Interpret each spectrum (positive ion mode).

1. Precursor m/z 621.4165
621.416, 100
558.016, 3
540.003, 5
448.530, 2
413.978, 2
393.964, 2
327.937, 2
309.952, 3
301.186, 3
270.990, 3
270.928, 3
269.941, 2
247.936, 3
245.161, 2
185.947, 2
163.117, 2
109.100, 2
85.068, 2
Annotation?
Best ion formula, uncertain: C30H62NaO11+. Another ion of the same compound would help confirm this. Elutes at 3.2 min.

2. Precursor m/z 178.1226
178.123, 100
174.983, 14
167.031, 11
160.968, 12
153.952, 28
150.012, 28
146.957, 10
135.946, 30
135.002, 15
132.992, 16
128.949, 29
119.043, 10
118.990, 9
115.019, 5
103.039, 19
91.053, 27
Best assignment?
Best ion formula, uncertain: C11H16NO+. Much of the strong signal is not assigned to this ion. Elutes at 1.7 min.

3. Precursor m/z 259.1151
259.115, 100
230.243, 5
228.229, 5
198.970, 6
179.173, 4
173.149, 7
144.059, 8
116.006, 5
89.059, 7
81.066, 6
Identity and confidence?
Best ion formula, uncertain: C10H20NaO6+. Another ion of the same compound would help confirm this. Elutes at 1.1 min.

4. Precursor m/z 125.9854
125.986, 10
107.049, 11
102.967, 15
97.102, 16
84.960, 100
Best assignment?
Reads as calcium adduct ion (CaC3H4NO2+). This scan alone may not settle the call. Elutes at 1.3 min.

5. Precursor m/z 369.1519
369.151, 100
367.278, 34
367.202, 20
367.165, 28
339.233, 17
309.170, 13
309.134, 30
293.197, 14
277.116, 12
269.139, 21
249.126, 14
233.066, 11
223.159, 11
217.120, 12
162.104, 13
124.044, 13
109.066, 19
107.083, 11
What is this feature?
Main product ions: 309.134 C16H21O6+, 269.139 C14H21O5+, 109.066 C7H9O+. Best ion formula, uncertain: C16H26NaO8+. Elutes at 2.8 min.

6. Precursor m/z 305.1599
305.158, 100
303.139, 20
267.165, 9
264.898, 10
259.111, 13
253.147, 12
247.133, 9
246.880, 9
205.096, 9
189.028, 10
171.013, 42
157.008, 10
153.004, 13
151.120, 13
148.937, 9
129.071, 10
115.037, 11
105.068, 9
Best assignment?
No formula scored well. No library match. Elutes at 2.9 min.

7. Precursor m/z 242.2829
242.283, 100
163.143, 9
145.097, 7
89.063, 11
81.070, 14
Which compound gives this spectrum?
Best ion formula, uncertain: C16H36N+. This scan alone may not settle the call. Elutes at 3.6 min.

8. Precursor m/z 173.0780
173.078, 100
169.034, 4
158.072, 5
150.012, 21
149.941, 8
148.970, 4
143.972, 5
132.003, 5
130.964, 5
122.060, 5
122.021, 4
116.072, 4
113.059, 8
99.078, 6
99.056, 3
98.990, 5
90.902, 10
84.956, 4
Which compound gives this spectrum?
Mass differences fit C2H2O3 to 99.078. Best ion formula, uncertain: C6H14NaO4+. Another ion of the same compound would help confirm this. Elutes at 2.7 min.

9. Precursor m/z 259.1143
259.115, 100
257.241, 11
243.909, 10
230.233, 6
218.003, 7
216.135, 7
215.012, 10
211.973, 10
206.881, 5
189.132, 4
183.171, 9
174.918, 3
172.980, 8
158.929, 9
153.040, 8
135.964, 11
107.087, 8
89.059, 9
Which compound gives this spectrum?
Best ion formula, uncertain: C10H20NaO6+. Another ion of the same compound would help confirm this. Elutes at 0.8 min.

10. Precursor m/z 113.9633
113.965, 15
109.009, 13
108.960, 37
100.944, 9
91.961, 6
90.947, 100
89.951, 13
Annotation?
Reads as inorganic or metal-containing ion. Elutes at 3.1 min.

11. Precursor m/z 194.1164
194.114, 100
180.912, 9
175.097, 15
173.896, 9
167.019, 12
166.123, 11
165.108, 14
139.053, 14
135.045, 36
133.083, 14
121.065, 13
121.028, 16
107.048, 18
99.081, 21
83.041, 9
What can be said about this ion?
No formula scored well. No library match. Elutes at 3.9 min.

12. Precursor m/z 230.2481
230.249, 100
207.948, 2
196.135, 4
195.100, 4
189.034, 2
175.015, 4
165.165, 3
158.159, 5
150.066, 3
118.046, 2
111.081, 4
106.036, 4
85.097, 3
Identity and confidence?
Best ion formula, uncertain: C14H32NO+. Elutes at 3.9 min.

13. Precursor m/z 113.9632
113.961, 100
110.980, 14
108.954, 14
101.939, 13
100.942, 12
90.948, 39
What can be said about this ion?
Reads as iron adduct ion (FeC2H4NO+). This scan alone may not settle the call. Elutes at 2.6 min.

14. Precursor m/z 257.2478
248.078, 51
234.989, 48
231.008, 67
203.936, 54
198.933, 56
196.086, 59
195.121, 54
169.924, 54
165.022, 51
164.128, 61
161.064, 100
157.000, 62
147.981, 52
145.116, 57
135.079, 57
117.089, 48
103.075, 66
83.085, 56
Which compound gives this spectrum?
Main product ions: 103.075 C5H11O2+, 83.085 C6H11+. Best ion formula, uncertain: C16H33O2+. Much of the strong signal is not assigned to this ion. Elutes at 1.0 min.

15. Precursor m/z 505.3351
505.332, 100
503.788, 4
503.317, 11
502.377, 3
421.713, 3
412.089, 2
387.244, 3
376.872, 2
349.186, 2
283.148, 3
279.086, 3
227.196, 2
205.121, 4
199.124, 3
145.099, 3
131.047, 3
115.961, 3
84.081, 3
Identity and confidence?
No formula scored well. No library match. Elutes at 3.0 min.

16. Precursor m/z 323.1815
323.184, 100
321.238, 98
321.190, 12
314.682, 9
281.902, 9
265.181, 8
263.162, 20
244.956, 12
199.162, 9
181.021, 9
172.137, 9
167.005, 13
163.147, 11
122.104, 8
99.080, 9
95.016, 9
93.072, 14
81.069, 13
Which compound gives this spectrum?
Mass differences fit C2H4O2 to 263.162. Best ion formula, uncertain: C16H28NaO5+. This scan alone may not settle the call. Elutes at 3.7 min.

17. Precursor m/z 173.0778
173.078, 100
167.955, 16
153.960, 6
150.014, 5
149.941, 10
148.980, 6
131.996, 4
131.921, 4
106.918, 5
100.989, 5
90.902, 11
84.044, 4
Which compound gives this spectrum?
Best ion formula, uncertain: C6H14NaO4+. Another ion of the same compound would help confirm this. Elutes at 3.3 min.

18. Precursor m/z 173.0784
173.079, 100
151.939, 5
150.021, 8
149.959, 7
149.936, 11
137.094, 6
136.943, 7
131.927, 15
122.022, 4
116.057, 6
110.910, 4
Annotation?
The ion is C6H14NaO4+. Another ion of the same compound would help confirm this. Elutes at 3.8 min.

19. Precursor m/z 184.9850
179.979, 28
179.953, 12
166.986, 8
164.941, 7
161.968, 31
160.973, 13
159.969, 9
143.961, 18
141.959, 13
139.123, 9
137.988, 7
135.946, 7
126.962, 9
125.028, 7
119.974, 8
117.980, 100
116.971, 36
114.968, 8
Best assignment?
No formula scored well. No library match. Elutes at 0.5 min.

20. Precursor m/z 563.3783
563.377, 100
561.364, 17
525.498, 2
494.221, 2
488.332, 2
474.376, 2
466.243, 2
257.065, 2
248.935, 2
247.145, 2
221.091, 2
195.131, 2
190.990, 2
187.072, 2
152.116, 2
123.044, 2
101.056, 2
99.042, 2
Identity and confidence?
Best ion formula, uncertain: C27H56NaO10+. Another ion of the same compound would help confirm this. Elutes at 3.1 min.

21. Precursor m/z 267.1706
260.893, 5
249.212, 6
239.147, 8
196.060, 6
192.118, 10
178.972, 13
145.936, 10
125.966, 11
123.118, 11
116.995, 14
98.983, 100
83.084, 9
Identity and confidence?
Ion C12H28O4P+, likely [M+H]+ of C12H27O4P; structure open. Class: Organic phosphoric acids and derivatives. This scan alone may not settle the call. Elutes at 3.8 min.
Ranked candidates for C12H27O4P [M+H]+: Tributyl phosphate, CCCCOP(=O)(OCCCC)OCCCC: 0.28; not listed: 0.72

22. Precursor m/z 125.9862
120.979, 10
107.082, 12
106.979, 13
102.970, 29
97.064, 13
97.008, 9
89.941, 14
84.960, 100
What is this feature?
Reads as calcium adduct ion (CaC3H4NO2+). Elutes at 0.7 min.

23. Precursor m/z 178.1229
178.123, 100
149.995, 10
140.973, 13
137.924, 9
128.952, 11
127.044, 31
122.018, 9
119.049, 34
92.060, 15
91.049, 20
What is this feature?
Mass differences fit C3H9N to 119.049. Best ion formula, uncertain: C11H16NO+. Elutes at 2.6 min.

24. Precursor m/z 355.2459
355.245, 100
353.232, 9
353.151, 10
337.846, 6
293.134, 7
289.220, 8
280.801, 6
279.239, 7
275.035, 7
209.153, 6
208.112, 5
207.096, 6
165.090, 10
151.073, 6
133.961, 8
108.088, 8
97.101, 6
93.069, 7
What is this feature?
Best ion formula, uncertain: C18H36NaO5+. Another ion of the same compound would help confirm this. Elutes at 3.4 min.

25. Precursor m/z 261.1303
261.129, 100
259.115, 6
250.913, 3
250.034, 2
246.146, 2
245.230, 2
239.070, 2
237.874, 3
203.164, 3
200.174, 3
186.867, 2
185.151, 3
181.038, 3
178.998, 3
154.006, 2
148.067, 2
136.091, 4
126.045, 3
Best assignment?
Best ion formula, uncertain: C10H22NaO6+. Another ion of the same compound would help confirm this. Elutes at 0.7 min.

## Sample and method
Mass spectrometer: maXis
Sample: run type: blank; method: RP C18 LC-MS/MS positive, maXis qTOF
Data set: AMG 500 antibiotics 09222016
Tags: Fecal, American Gut, antibiotic
